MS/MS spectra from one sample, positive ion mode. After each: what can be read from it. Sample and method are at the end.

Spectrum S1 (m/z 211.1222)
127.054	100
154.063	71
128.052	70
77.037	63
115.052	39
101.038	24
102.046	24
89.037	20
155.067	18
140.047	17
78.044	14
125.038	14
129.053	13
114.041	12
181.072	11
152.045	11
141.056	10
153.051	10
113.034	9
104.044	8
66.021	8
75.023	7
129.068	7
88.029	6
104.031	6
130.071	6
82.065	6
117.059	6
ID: Tentative composition C14H15N2+. A better scan would help confirm this. Confidence 0.79. RT = 1.4 min

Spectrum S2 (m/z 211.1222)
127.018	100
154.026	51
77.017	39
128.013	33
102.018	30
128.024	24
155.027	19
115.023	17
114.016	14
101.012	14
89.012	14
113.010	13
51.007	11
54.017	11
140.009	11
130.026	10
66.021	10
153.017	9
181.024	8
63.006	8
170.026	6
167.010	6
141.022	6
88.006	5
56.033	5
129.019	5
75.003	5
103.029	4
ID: Ion formula C14H15N2+; adduct and structure open. A better scan would help confirm this. Much of the strong signal is not assigned to this ion. RT = 1.4 min

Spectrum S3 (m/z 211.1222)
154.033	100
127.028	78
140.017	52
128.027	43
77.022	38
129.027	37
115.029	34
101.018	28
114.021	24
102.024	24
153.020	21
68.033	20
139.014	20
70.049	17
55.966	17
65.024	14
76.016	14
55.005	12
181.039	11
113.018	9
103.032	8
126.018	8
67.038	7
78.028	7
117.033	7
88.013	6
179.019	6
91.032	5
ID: Ion formula C14H15N2+; adduct and structure open. A better scan would help confirm this. Much of the strong signal is not assigned to this ion. RT = 1.4 min

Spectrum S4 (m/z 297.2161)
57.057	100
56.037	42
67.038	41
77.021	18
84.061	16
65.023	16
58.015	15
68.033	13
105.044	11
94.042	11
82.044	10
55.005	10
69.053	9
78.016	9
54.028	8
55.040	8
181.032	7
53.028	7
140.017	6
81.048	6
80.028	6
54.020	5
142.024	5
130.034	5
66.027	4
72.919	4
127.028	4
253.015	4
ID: Tentative composition C16H29N2O3+. Another ion of the same compound would help confirm this. Confidence 0.75. RT = 1.4 min

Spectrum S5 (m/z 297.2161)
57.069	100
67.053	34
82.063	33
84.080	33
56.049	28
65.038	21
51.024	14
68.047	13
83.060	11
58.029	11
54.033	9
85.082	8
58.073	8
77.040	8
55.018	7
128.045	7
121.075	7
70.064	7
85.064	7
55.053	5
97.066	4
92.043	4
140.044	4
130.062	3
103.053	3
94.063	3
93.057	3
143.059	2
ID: Tentative composition C16H29N2O3+. Another ion of the same compound would help confirm this. Confidence 0.61. RT = 1.4 min

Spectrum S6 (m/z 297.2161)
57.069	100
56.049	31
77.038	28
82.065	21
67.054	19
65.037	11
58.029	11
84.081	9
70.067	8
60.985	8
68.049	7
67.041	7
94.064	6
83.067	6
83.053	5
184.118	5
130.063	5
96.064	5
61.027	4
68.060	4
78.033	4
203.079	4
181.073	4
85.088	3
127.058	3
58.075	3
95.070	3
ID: Tentative composition C16H29N2O3+. Another ion of the same compound would help confirm this. Confidence 0.59. RT = 1.4 min

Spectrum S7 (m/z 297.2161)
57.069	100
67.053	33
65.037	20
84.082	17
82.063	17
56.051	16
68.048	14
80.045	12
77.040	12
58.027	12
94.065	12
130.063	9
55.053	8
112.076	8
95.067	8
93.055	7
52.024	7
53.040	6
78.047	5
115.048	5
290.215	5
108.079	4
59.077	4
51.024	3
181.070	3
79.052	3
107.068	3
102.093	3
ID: Tentative composition C16H29N2O3+. Another ion of the same compound would help confirm this. Confidence 0.70. RT = 1.4 min

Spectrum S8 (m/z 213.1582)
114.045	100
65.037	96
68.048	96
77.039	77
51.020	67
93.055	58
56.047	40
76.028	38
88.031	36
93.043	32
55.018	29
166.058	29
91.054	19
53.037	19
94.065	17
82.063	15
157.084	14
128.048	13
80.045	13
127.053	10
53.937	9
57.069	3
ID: Tentative composition C11H21N2O2+. A better scan would help confirm this. Confidence 0.78. RT = 1.4 min

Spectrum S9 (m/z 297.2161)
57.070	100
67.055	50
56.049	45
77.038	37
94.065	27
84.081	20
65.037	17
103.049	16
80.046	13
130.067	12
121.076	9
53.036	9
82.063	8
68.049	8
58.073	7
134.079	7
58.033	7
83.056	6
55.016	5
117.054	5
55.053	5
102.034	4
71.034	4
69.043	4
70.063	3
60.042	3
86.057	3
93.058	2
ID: Tentative composition C16H29N2O3+. Another ion of the same compound would help confirm this. Confidence 0.61. RT = 1.4 min

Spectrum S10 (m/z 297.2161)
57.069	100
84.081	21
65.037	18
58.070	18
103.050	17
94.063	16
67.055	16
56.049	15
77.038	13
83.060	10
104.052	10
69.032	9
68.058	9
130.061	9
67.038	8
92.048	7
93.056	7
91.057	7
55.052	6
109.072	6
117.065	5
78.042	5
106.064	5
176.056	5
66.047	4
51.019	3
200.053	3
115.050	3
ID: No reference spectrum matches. Formula candidates: C16H29N2O3+ (score 0.54, explains 66%). Top candidate: [M+H]+ of C16H28N2O3. By mass alone: 84.081 C5H10N+, 77.038 C6H5+, 67.055 C5H7+, 57.069 C4H9+, 56.049 C3H6N+. Often a marker: 84.081 (lysine or pipecolate immonium); isomers are possible. RT = 1.4 min

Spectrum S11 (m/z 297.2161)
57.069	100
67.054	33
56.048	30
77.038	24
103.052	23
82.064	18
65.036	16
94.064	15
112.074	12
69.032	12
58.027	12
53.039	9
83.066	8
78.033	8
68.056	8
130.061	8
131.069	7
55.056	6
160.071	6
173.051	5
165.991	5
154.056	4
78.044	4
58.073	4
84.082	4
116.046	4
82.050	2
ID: Tentative composition C16H29N2O3+. Another ion of the same compound would help confirm this. Confidence 0.56. RT = 1.5 min

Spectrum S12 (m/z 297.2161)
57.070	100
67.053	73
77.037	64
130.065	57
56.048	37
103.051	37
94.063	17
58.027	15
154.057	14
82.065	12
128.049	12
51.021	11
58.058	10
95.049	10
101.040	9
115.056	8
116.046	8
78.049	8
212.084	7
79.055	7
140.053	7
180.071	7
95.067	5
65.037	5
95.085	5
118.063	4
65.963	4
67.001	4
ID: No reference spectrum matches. No formula scored well. By mass alone: 82.065 C5H8N+, 79.055 C6H7+, 57.070 C4H9+, 56.048 C3H6N+. RT = 1.5 min

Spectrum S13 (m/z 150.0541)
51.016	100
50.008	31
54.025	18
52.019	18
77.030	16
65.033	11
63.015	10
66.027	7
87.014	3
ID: Tentative composition C8H8NO2+. Much of the strong signal is not assigned to this ion. RT = 1.5 min

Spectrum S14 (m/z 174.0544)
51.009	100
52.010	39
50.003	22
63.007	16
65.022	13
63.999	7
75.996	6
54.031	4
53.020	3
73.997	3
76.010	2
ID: C10H8NO2+; most likely C10H7NO2 as [M+H]+. No structure assigned. A better scan would help confirm this. Confidence 0.75. RT = 1.5 min.
Chance of each structure for C10H7NO2 [M+H]+: 0.13 4-quinolinecarboxylic acid, O=C(O)c1ccnc2ccccc12; 0.06 quinolin-1-ium-1-carboxylic acid, O=C([O-])[n+]1cccc2ccccc21; 0.04 O=c1oc2cccc3c2n1CC=C3; 0.77 something else

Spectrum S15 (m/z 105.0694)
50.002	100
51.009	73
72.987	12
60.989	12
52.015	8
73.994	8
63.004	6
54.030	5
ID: Tentative composition C8H9+. Much of the strong signal is not assigned to this ion. RT = 1.5 min

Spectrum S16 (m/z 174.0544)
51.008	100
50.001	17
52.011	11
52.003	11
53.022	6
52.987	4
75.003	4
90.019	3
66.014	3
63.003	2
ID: Ion formula C10H8NO2+; adduct and structure open. A better scan would help confirm this. Much of the strong signal is not assigned to this ion. RT = 1.5 min

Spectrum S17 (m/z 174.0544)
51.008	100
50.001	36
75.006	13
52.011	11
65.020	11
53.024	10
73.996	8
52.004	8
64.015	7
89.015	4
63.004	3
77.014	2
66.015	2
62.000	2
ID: Ion formula C10H8NO2+; adduct and structure open. A better scan would help confirm this. Much of the strong signal is not assigned to this ion. RT = 1.5 min

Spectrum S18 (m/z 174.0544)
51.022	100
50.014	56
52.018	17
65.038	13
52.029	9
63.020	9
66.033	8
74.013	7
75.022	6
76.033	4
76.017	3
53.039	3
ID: Tentative composition C10H8NO2+. A better scan would help confirm this. Confidence 0.86. RT = 1.5 min

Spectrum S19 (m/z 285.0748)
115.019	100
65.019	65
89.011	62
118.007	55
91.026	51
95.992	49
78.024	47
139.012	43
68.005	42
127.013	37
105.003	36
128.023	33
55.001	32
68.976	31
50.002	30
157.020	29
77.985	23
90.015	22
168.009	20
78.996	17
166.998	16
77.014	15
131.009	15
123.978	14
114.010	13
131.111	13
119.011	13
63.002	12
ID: Ion formula C16H13O5+; adduct and structure open. A better scan would help confirm this. Much of the strong signal is not assigned to this ion. RT = 1.6 min

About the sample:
Organism: Antarctic bacteria
MS platform: Agilent QTOF
Preparation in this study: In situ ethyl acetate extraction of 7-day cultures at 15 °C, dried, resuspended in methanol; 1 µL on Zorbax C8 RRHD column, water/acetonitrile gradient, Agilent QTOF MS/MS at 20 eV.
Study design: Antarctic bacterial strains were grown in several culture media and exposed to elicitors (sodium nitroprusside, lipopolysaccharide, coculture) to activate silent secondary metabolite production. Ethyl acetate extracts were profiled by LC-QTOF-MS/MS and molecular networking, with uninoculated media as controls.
Medium: IMA
Title: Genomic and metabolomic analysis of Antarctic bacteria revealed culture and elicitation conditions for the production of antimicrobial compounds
Keywords: Metabolome, Antarctic, Bacteria
